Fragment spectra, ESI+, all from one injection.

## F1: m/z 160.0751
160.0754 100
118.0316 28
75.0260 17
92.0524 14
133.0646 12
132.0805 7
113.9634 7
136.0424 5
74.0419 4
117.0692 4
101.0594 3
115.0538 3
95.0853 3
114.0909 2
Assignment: Best ion formula, uncertain: C10H10NO+. This ion alone may not settle the call. Eluted at 1.7 min.

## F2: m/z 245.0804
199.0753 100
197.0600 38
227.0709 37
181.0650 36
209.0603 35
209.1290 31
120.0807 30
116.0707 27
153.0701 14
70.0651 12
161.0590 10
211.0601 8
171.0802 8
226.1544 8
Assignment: Mass differences fit H2O to 227.0709, 2 H2O to 209.0603, CH2O2 to 199.0753, CH2O2 + H2O to 181.0650. Low-mass fragments fit 153.0701 C12H9+, 116.0707 C5H10NO2+, 70.0651 C4H8N+. Eluted at 2.6 min.

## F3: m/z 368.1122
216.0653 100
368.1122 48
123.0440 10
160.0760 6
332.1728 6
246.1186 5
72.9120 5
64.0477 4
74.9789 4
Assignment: Best ion formula, uncertain: C20H18NO6+. Eluted at 1.7 min.
Peaks: 368.1122 precursor; 216.0653 C12H10NO3+; 160.0760 C10H10NO+; 123.0440 C7H7O2+
Ranked candidates for C20H17NO6 [M+H]+: 11% COc1ccc2c(c1)NC1=C(C(=O)OC1)C2c1cc(OC)c2c(c1)OCO2; 89% none of these

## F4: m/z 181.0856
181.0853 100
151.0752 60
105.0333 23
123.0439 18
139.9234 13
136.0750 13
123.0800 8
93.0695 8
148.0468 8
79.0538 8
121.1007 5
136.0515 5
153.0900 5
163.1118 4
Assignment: Likely formula C10H12O3 ([M+H]+, ion C10H13O3+). Eluted at 1.8 min.
Peaks: 181.0853 precursor; 153.0900 C9H13O2+ (CO lost); 151.0752 C9H11O2+ (CH2O lost); 123.0800 C8H11O+ (C2H2O2 lost); 123.0439 C7H7O2+ (C3H6O lost); 105.0333 C7H5O+ (C3H8O2 lost); 93.0695 C7H9+ (C3H4O3 lost); 79.0538 C6H7+

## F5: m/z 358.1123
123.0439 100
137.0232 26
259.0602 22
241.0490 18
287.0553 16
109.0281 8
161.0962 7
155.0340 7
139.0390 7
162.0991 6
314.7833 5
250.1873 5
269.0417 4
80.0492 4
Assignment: Best ion formula, uncertain: C15H20NO9+. Eluted at 1.8 min.
Peaks: 287.0553 C15H11O6+ (H9NO3 lost); 259.0602 C14H11O5+ (CH9NO4 lost); 241.0490 C14H9O4+; 161.0962 C11H13O+; 155.0340 C7H7O4+; 139.0390 C7H7O3+; 137.0232 C7H5O3+; 123.0439 C7H7O2+; 109.0281 C6H5O2+; 80.0492 C5H6N+

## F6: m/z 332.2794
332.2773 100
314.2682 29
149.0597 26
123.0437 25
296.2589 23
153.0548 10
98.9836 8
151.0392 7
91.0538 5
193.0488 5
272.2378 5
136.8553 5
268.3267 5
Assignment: Likely formula C18H37NO4 ([M+H]+, ion C18H38NO4+). Eluted at 2.4 min.
Peaks: 332.2773 precursor; 314.2682 C18H36NO3+ (H2O lost); 296.2589 C18H34NO2+ (2 H2O lost); 123.0437 C7H7O2+; 91.0538 C7H7+

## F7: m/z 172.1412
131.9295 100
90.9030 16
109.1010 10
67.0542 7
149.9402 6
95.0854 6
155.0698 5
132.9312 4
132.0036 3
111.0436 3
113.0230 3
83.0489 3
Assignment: No confident match or formula. Eluted at 1.9 min.

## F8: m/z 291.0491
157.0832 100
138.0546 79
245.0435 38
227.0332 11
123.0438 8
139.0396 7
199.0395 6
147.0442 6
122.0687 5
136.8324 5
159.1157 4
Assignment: Mass differences fit CH2O2 to 245.0435, CH2O2 + H2O to 227.0332. Low-mass fragments fit 138.0546 C7H8NO2+, 123.0438 C7H7O2+. Eluted at 1.8 min.

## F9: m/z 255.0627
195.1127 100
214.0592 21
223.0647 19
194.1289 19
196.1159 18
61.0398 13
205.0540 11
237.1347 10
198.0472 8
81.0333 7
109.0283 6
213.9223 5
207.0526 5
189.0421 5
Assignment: Low-mass fragments fit 109.0283 C6H5O2+, 81.0333 C5H5O+. Eluted at 1.3 min.

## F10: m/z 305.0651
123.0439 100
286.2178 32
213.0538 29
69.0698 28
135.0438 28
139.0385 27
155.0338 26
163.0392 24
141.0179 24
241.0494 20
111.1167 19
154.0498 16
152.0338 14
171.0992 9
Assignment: Likely formula C15H12O7 ([M+H]+, ion C15H13O7+). Eluted at 2.2 min.
Peaks: 241.0494 C14H9O4+ (CH2O2 + H2O lost); 213.0538 C13H9O3+ (C2H4O4 lost); 163.0392 C9H7O3+; 155.0338 C7H7O4+; 141.0179 C6H5O4+; 139.0385 C7H7O3+; 135.0438 C8H7O2+; 123.0439 C7H7O2+

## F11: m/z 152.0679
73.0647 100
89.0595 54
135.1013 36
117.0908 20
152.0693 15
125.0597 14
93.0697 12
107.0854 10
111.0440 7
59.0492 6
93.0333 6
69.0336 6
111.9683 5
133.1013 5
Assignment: Best ion formula, uncertain: C6H11NNaO2+. Eluted at 1.4 min.
Peaks: 152.0693 precursor; 111.0440 C6H7O2+ (H4NNa lost); 93.0333 C6H5O+ (H6NNaO lost); 89.0595 C4H9O2+ (C2H2NNa lost); 73.0647 C4H9O+ (C2H2NNaO lost); 69.0336 C4H5O+ (C2H6NNaO lost); 59.0492 C3H7O+ (C3H4NNaO lost)

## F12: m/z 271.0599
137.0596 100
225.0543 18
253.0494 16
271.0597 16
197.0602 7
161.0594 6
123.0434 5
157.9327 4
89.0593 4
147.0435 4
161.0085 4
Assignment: Composition C15H11O5+; not identified further. Eluted at 2.2 min.

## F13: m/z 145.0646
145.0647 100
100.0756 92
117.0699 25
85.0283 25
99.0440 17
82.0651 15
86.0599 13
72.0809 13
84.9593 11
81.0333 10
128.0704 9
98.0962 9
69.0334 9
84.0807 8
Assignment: Composition C10H9O+; not identified further. This ion alone may not settle the call. Some main peaks are unassigned, so the spectrum may be mixed. Eluted at 1.7 min.

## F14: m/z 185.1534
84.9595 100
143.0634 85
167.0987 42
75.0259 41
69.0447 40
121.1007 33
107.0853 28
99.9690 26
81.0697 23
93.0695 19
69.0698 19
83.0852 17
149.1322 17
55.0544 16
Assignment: Likely formula C11H20O2 ([M+H]+, ion C11H21O2+). Some main peaks are unassigned, so the spectrum may be mixed. Eluted at 2.0 min.

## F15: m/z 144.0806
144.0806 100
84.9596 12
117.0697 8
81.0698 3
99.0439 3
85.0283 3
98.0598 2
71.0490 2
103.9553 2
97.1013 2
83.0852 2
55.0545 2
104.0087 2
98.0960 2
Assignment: Best ion formula, uncertain: C10H10N+. Eluted at 2.2 min.

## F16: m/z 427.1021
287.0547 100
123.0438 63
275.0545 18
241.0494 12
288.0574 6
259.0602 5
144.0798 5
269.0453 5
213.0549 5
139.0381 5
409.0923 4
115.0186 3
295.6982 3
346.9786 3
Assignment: Likely formula C22H18O9 ([M+H]+, ion C22H19O9+). Eluted at 2.4 min.
Peaks: 409.0923 C22H17O8+ (H2O lost); 287.0547 C15H11O6+; 275.0545 C14H11O6+; 259.0602 C14H11O5+; 241.0494 C14H9O4+; 213.0549 C13H9O3+; 139.0381 C7H7O3+; 123.0438 C7H7O2+

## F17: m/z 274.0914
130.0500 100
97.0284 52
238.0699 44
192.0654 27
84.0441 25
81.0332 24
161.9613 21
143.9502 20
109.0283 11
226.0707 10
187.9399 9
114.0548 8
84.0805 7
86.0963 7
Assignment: Best ion formula, uncertain: C11H16NO7+. Eluted at 1.5 min.
Peaks: 238.0699 C11H12NO5+ (2 H2O lost); 226.0707 C10H12NO5+ (CH4O2 lost); 192.0654 C10H10NO3+ (CH6O4 lost); 130.0500 C5H8NO3+; 114.0548 C5H8NO2+; 109.0283 C6H5O2+; 97.0284 C5H5O2+; 86.0963 C5H12N+; 84.0805 C5H10N+; 84.0441 C4H6NO+; 81.0332 C5H5O+

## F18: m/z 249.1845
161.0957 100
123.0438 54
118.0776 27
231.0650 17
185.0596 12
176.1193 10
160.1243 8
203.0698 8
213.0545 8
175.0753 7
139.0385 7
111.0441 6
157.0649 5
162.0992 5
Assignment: Likely formula C16H24O2 ([M+H]+, ion C16H25O2+). Eluted at 2.5 min.
Peaks: 161.0957 C11H13O+ (C5H12O lost); 123.0438 C7H7O2+; 118.0776 C9H10+•; 111.0441 C6H7O2+

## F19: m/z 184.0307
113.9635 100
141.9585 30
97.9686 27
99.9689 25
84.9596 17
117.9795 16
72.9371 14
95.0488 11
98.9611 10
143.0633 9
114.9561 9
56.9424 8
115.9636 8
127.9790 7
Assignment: Not annotated. Eluted at 1.5 min.

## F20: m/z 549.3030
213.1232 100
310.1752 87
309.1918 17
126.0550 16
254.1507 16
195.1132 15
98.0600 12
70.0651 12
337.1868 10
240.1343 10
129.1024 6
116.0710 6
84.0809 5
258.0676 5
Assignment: Low-mass fragments fit 129.1024 C6H13N2O+, 126.0550 C6H8NO2+, 116.0710 C5H10NO2+, 98.0600 C5H8NO+, 84.0809 C5H10N+, 70.0651 C4H8N+. Eluted at 1.4 min.

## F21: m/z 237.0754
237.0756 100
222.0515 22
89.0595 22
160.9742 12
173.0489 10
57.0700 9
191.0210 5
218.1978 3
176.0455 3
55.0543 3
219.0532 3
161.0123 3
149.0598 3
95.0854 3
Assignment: Likely formula C12H12O5 ([M+H]+, ion C12H13O5+). Eluted at 2.7 min.
Peaks: 237.0756 precursor; 222.0515 C11H10O5+•; 176.0455 C10H8O3+•; 149.0598 C9H9O2+ (C3H4O3 lost); 89.0595 C4H9O2+; 57.0700 C4H9+; 55.0543 C4H7+

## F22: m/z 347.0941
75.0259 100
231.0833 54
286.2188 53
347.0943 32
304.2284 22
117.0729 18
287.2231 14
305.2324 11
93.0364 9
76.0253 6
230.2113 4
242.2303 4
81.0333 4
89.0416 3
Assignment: Composition C12H20NaO10+; not identified further. This ion alone may not settle the call. Some main peaks are unassigned, so the spectrum may be mixed. Eluted at 1.5 min.

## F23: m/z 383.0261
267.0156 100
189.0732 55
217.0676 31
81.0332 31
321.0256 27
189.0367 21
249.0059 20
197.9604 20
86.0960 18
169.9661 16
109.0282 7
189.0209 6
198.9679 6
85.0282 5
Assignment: Low-mass fragments fit 109.0282 C6H5O2+, 86.0960 C5H12N+, 81.0332 C5H5O+. Commonly read as 86.0960 (leucine or isoleucine immonium), though other structures fit. Eluted at 1.5 min.

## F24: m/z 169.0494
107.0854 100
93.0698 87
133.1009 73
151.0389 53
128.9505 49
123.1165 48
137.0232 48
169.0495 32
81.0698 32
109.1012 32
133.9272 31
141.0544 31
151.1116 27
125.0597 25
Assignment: Likely formula C8H8O4 ([M+H]+, ion C8H9O4+). Eluted at 2.6 min.

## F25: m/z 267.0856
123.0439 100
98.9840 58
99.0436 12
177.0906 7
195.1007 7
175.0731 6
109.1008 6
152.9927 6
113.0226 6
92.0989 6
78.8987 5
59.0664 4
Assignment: Best ion formula, uncertain: C13H15O6+. Eluted at 2.2 min.
Peaks: 195.1007 C11H15O3+ (C2O3 lost); 177.0906 C11H13O2+ (C2H2O4 lost); 123.0439 C7H7O2+; 113.0226 C5H5O3+; 99.0436 C5H7O2+
Ranked candidates for C13H14O6 [M+H]+: 12% O=C(O)CCC1COc2cc(CC(=O)O)ccc2O1; 88% none of these

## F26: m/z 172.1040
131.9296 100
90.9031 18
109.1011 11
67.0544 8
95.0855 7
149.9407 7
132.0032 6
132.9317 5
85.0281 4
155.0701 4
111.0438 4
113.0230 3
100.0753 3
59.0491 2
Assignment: Low-mass fragments fit 109.1011 C8H13+, 95.0855 C7H11+. Eluted at 2.0 min.

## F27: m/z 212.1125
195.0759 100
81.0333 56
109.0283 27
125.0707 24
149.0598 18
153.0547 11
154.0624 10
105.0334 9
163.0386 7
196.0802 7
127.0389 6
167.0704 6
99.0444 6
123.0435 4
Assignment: Composition C7H18NO6+; not identified further. A better scan would help confirm this. Some main peaks are unassigned, so the spectrum may be mixed. Eluted at 1.6 min.

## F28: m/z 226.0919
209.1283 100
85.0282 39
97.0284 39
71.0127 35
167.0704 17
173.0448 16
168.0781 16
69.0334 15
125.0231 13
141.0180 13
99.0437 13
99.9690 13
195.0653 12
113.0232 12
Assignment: Likely formula C7H12O7 ([M+NH4]+, ion C7H16NO7+). A better scan would help confirm this. Eluted at 1.5 min.
Peaks: 173.0448 C7H9O5+ (2 H2O + NH3 lost); 141.0180 C6H5O4+ (CH11NO3 lost); 125.0231 C6H5O3+; 113.0232 C5H5O3+; 99.0437 C5H7O2+; 97.0284 C5H5O2+; 85.0282 C4H5O2+; 71.0127 C3H3O2+; 69.0334 C4H5O+

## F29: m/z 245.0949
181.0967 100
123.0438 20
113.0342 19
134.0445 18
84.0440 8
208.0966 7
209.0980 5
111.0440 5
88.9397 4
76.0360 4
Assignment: Best ion formula, uncertain: C10H17N2O3S+. Eluted at 1.7 min.
Peaks: 181.0967 C9H13N2O2+ (CH4OS lost); 123.0438 C7H7O2+; 113.0342 C4H5N2O2+; 111.0440 C6H7O2+; 84.0440 C4H6NO+
Ranked candidates for C10H16N2O3S [M+H]+: 20% Cyclo(L-Pro-OMet), C[S+]([O-])CCC1NC(=O)C2CCCN2C1=O; 80% none of these

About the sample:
Listed for the study as a whole: Aspergillaceae sp., Meruliaceae sp.
Instrument: Q Exactive Plus
Sample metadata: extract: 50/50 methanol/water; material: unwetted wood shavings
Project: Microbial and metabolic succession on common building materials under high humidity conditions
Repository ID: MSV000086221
